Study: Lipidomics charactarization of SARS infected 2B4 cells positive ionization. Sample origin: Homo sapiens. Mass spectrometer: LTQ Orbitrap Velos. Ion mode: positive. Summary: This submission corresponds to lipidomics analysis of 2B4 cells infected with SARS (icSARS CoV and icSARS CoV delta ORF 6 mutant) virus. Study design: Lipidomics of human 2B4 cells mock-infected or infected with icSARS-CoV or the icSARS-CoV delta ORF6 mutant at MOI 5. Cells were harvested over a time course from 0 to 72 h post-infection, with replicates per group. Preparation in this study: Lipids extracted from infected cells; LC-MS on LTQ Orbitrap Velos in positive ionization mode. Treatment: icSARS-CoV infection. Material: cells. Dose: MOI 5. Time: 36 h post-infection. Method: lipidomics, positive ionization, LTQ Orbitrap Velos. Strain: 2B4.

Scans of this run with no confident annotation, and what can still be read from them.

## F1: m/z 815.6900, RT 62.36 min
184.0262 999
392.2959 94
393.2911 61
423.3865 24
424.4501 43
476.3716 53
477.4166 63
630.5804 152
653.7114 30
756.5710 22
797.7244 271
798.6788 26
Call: Tentatively the lipid SM 42:1;O2 (C47H95N2O6P, [M+H]+). A better scan would help confirm this.

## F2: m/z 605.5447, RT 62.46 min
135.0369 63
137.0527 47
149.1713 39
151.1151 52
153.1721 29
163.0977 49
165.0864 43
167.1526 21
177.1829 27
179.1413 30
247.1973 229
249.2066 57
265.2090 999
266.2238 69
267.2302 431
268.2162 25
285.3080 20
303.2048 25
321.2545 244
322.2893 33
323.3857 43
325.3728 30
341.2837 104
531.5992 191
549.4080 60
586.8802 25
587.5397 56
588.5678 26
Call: Tentative composition C39H73O4+.

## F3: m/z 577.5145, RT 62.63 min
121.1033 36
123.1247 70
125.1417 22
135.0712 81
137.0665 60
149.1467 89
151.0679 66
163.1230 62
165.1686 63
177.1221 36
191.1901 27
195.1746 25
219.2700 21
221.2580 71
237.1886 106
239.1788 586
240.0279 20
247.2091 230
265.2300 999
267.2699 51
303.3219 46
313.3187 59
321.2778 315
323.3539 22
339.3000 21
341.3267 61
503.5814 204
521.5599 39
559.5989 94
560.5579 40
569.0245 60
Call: Composition C37H69O4+; not identified further. A better scan would help confirm this.

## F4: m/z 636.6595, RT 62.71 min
97.1005 30
268.2978 999 C18H38N+
286.3080 148 C18H40NO+
368.3857 327 C24H50NO+
618.6498 453 C42H84NO+ (H2O lost)
Call: Tentatively N-[(2S,3R)-3-hydroxyoctadecan-2-yl]tetracosanamide, CCCCCCCCCCCCCCCCCCCCCCCC(=O)NC(C)C(O)CCCCCCCCCCCCCCC or a related isomer (C42H85NO2, [M+H]+).
Structure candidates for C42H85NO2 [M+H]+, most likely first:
- N-[(2S,3R)-3-hydroxyoctadecan-2-yl]tetracosanamide, CCCCCCCCCCCCCCCCCCCCCCCC(=O)NC(C)C(O)CCCCCCCCCCCCCCC 53%
- N-(1-hydroxyoctadecan-2-yl)tetracosanamide, CCCCCCCCCCCCCCCCCCCCCCCC(=O)NC(CO)CCCCCCCCCCCCCCCC 5%
- something else 42%

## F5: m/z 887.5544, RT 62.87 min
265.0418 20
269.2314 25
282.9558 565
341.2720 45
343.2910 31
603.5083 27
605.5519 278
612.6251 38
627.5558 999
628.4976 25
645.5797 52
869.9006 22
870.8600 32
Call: Likely formula C45H85O13P ([M+Na]+, ion C45H85NaO13P+). Likely class: Glycerophospholipids. A better scan would help confirm this.

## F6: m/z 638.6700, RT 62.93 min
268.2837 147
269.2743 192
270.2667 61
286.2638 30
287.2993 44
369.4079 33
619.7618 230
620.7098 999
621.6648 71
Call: Likely inorganic or metal-containing ion. A better scan would help confirm this.

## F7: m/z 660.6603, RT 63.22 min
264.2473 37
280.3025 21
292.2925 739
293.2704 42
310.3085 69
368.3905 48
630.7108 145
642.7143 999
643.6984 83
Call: Composition C44H86NO2+; not identified further. A better scan would help confirm this. Some main peaks are unassigned, so the spectrum may be mixed.

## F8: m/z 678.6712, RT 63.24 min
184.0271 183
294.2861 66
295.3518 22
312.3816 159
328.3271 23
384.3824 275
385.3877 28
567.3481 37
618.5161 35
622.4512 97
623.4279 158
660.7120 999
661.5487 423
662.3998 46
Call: Tentative composition C44H88NO3+. A better scan would help confirm this.

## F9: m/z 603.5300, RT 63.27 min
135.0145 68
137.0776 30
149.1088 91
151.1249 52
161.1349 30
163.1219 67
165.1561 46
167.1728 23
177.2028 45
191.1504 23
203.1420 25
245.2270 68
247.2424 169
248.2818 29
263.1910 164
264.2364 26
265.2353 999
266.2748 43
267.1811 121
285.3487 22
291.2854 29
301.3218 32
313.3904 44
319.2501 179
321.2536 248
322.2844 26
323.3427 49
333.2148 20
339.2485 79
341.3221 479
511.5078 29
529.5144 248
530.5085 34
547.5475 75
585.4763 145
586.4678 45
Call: Tentative composition C39H71O4+.

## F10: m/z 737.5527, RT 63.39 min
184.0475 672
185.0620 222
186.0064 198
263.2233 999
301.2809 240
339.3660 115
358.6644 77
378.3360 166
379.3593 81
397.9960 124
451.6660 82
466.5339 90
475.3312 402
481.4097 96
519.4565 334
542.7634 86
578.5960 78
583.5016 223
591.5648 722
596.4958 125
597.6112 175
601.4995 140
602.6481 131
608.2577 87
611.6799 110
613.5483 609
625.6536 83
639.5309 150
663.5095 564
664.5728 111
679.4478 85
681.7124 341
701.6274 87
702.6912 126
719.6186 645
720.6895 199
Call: Tentative composition C42H78N2O6P+. A better scan would help confirm this.

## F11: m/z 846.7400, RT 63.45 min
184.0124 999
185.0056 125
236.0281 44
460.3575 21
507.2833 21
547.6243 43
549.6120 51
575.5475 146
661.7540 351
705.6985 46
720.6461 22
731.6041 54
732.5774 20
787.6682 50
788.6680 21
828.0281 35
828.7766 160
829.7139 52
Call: Tentative composition C49H102N2O6P+. The selected precursor is its M+1 isotope peak.

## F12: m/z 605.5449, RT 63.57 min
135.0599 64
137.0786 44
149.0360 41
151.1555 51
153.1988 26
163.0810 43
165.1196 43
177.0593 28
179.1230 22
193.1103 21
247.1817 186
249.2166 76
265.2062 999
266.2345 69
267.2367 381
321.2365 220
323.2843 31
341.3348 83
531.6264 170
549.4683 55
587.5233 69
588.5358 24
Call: Composition C39H73O4+; not identified further. A better scan would help confirm this.

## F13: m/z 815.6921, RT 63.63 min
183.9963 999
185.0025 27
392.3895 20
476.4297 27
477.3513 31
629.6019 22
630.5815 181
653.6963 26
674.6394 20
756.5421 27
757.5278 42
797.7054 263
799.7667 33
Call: Tentative composition C47H96N2O6P+. A better scan would help confirm this.

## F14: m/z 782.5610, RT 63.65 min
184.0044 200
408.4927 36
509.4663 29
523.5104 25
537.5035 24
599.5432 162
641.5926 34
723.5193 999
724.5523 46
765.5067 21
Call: Tentative composition C42H82NNaO8P+. A better scan would help confirm this.

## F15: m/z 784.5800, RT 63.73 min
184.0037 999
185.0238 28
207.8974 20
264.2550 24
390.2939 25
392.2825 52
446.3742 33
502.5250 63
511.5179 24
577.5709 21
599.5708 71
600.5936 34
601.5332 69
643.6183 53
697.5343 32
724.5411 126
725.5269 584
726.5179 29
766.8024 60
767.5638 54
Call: Tentative composition C44H83NO8P+. A better scan would help confirm this.

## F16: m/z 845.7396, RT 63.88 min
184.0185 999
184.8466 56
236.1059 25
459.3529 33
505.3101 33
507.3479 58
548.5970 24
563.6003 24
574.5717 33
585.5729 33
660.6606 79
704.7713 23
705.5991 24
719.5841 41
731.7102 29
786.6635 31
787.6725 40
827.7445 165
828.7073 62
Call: Tentative composition C49H102N2O6P+.
